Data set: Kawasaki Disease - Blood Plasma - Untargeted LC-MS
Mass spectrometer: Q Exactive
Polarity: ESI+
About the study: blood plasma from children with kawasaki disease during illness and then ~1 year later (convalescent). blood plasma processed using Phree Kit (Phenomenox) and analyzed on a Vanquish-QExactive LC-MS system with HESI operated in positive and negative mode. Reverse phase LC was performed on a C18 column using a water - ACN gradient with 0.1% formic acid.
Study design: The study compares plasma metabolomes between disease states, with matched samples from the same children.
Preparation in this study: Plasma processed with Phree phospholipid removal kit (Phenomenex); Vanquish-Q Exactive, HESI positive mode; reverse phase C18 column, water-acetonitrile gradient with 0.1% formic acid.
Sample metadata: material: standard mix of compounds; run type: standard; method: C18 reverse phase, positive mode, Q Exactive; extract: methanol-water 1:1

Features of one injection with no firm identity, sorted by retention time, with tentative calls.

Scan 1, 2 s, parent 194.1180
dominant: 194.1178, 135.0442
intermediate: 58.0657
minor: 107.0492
Tentatively (4-carboxyphenyl)methyl-trimethylazanium, C[N+](C)(C)Cc1ccc(C(=O)O)cc1 (C11H16NO2, [M]+).
Ranked candidates for C11H16NO2 [M]+: 0.58 (4-carboxyphenyl)methyl-trimethylazanium, C[N+](C)(C)Cc1ccc(C(=O)O)cc1; 0.06 (3-carboxyphenyl)methyl-trimethylazanium, C[N+](C)(C)Cc1cccc(C(=O)O)c1; 0.36 none of these
Annotated peaks: 58.0657: C3H8N+; 107.0492: C7H7O+ (C4H9NO lost); 135.0442: C8H7O2+ (C3H9N lost); 194.1178: C11H16NO2+ (precursor)

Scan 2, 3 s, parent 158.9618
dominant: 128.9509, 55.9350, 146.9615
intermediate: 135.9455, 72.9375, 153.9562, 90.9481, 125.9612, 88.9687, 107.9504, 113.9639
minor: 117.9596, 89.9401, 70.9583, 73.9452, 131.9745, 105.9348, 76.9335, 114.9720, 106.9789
Reads as inorganic or metal-containing ion.

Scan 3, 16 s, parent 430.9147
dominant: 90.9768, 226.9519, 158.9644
Probably not a sample metabolite as such: salt cluster ion, C6H6O12Na7+.

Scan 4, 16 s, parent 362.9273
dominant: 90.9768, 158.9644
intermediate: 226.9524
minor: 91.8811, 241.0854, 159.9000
Probably not a sample metabolite as such: salt cluster ion, C5H5O10Na6+.

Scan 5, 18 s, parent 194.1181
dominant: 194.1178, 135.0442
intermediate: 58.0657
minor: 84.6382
Tentatively (4-carboxyphenyl)methyl-trimethylazanium, C[N+](C)(C)Cc1ccc(C(=O)O)cc1 (C11H16NO2, [M]+).
Ranked candidates for C11H16NO2 [M]+: 0.58 (4-carboxyphenyl)methyl-trimethylazanium, C[N+](C)(C)Cc1ccc(C(=O)O)cc1; 0.06 (3-carboxyphenyl)methyl-trimethylazanium, C[N+](C)(C)Cc1cccc(C(=O)O)c1; 0.36 none of these
Annotated peaks: 58.0657: C3H8N+; 135.0442: C8H7O2+ (C3H9N lost); 194.1178: C11H16NO2+ (precursor)

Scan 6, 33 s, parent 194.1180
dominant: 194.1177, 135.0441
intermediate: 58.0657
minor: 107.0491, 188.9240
Tentatively (4-carboxyphenyl)methyl-trimethylazanium, C[N+](C)(C)Cc1ccc(C(=O)O)cc1 (C11H16NO2, [M]+).
Ranked candidates for C11H16NO2 [M]+: 0.58 (4-carboxyphenyl)methyl-trimethylazanium, C[N+](C)(C)Cc1ccc(C(=O)O)cc1; 0.06 (3-carboxyphenyl)methyl-trimethylazanium, C[N+](C)(C)Cc1cccc(C(=O)O)c1; 0.36 none of these
Annotated peaks: 58.0657: C3H8N+; 107.0491: C7H7O+ (C4H9NO lost); 135.0441: C8H7O2+ (C3H9N lost); 194.1177: C11H16NO2+ (precursor)

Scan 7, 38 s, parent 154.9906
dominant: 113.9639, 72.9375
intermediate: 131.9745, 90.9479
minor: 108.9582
Reads as inorganic or metal-containing ion.

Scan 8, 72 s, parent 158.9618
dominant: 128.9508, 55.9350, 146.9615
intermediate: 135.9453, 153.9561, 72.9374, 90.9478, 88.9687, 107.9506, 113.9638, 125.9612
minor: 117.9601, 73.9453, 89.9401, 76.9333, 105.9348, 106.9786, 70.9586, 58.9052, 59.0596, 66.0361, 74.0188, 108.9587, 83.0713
Reads as inorganic or metal-containing ion.

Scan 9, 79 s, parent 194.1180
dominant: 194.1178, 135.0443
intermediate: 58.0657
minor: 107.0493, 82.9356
Tentatively (4-carboxyphenyl)methyl-trimethylazanium, C[N+](C)(C)Cc1ccc(C(=O)O)cc1 (C11H16NO2, [M]+).
Ranked candidates for C11H16NO2 [M]+: 0.58 (4-carboxyphenyl)methyl-trimethylazanium, C[N+](C)(C)Cc1ccc(C(=O)O)cc1; 0.06 (3-carboxyphenyl)methyl-trimethylazanium, C[N+](C)(C)Cc1cccc(C(=O)O)c1; 0.36 none of these
Annotated peaks: 58.0657: C3H8N+; 107.0493: C7H7O+ (C4H9NO lost); 135.0443: C8H7O2+ (C3H9N lost); 194.1178: C11H16NO2+ (precursor)

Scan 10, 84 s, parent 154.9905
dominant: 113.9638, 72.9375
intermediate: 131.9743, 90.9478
Reads as inorganic or metal-containing ion.

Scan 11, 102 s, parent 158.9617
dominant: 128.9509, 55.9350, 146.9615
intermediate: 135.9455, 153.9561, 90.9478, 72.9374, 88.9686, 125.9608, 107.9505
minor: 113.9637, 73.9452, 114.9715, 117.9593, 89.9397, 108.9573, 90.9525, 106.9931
Reads as inorganic or metal-containing ion.

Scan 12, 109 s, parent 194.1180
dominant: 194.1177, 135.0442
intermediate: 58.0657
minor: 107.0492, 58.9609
Tentatively (4-carboxyphenyl)methyl-trimethylazanium, C[N+](C)(C)Cc1ccc(C(=O)O)cc1 (C11H16NO2, [M]+).
Ranked candidates for C11H16NO2 [M]+: 0.58 (4-carboxyphenyl)methyl-trimethylazanium, C[N+](C)(C)Cc1ccc(C(=O)O)cc1; 0.06 (3-carboxyphenyl)methyl-trimethylazanium, C[N+](C)(C)Cc1cccc(C(=O)O)c1; 0.36 none of these
Annotated peaks: 58.0657: C3H8N+; 107.0492: C7H7O+ (C4H9NO lost); 135.0442: C8H7O2+ (C3H9N lost); 194.1177: C11H16NO2+ (precursor)

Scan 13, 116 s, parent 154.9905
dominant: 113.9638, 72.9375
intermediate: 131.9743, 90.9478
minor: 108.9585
Reads as inorganic or metal-containing ion.

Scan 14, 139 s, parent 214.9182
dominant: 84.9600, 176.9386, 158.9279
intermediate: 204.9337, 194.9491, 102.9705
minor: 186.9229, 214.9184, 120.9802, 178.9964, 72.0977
Reads as inorganic or metal-containing ion.

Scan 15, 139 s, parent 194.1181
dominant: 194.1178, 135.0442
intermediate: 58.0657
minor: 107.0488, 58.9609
Tentatively (4-carboxyphenyl)methyl-trimethylazanium, C[N+](C)(C)Cc1ccc(C(=O)O)cc1 (C11H16NO2, [M]+).
Ranked candidates for C11H16NO2 [M]+: 0.58 (4-carboxyphenyl)methyl-trimethylazanium, C[N+](C)(C)Cc1ccc(C(=O)O)cc1; 0.06 (3-carboxyphenyl)methyl-trimethylazanium, C[N+](C)(C)Cc1cccc(C(=O)O)c1; 0.36 none of these
Annotated peaks: 58.0657: C3H8N+; 107.0488: C7H7O+ (C4H9NO lost); 135.0442: C8H7O2+ (C3H9N lost); 194.1178: C11H16NO2+ (precursor)

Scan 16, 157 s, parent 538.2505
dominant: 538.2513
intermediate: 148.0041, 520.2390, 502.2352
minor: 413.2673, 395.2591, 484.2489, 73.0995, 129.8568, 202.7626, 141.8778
Ion formula probably C30H34F2N3O4+. This scan alone may not settle the call.
